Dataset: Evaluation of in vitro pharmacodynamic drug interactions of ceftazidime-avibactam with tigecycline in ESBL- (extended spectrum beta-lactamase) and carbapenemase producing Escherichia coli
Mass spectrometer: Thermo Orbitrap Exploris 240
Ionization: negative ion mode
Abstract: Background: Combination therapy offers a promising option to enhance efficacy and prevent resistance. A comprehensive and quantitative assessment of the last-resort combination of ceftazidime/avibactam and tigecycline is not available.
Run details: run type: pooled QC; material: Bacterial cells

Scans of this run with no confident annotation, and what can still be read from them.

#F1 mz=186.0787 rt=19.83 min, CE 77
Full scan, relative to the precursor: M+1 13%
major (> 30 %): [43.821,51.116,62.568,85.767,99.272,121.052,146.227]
Composition C9H8N5-; not identified further. This scan alone may not settle the call. Much of the strong signal is not assigned to this ion.

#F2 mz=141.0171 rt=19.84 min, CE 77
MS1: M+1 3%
major (> 30 %): [59.014 [C2H3O2-]]
minor (≤ 10 %): [41.015,106.803]
Tentative composition C4H6NaO4-. This ion alone may not settle the call.

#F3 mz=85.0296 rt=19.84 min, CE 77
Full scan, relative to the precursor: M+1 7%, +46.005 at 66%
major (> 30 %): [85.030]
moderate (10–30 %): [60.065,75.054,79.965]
Tentative composition C4H5O2-.

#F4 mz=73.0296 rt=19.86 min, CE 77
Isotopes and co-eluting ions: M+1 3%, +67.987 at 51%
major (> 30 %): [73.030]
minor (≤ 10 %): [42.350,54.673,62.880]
Composition C3H5O2-; not identified further. This scan alone may not settle the call.

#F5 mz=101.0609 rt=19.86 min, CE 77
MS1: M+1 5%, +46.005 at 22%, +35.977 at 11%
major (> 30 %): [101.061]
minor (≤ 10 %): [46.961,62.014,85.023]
Composition C5H9O2-; not identified further.

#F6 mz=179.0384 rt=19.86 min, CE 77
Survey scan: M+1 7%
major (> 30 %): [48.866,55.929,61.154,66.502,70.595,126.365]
Composition C6H11O4S-; not identified further. This scan alone may not settle the call. Much of the strong signal is not assigned to this ion.

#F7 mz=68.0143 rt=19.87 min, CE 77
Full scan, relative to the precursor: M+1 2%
major (> 30 %): [50.004 [C3N-],68.014 [C3H2NO- (precursor)]]
minor (≤ 10 %): [41.015,52.985,57.276]
C3H2NO-; most likely C3H3NO as [M-H]-. No structure assigned.
Ranked candidates for C3H3NO [M-H]-: 2-aminocycloprop-2-en-1-one, Nc1cc1=O (7%); Propiolamide, C#CC(N)=O (5%); 2-hydroxyprop-2-enenitrile, C=C(O)C#N (4%); other (84%)

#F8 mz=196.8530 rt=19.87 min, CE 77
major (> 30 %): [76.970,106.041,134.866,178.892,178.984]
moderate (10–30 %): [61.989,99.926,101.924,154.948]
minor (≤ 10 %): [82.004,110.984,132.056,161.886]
Likely inorganic or metal-containing ion. The spectrum may be mixed.

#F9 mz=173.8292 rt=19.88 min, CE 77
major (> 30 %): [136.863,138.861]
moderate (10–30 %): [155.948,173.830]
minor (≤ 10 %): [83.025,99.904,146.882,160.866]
Likely inorganic or metal-containing ion.

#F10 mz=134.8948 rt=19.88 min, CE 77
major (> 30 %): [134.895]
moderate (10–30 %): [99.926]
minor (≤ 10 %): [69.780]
Likely inorganic or metal-containing ion. This scan alone may not settle the call. The spectrum may be mixed.

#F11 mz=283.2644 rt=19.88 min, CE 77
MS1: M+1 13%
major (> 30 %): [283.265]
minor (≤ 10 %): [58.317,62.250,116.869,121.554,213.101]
Composition C18H35O2-; not identified further. This scan alone may not settle the call.

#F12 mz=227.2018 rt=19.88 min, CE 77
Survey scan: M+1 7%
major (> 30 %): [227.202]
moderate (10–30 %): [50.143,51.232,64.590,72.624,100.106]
Tentative composition C14H27O2-. This scan alone may not settle the call.

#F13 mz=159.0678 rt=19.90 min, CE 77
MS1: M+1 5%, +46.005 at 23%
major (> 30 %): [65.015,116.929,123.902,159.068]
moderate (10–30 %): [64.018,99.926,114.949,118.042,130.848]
Likely inorganic or metal-containing ion.

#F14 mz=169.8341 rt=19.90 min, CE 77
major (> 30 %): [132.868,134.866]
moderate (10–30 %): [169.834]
Likely inorganic or metal-containing ion. This scan alone may not settle the call.

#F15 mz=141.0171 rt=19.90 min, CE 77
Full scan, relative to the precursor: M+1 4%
major (> 30 %): [59.014 [C2H3O2-]]
minor (≤ 10 %): [81.002,83.363]
Tentative composition C4H6NaO4-. This ion alone may not settle the call.
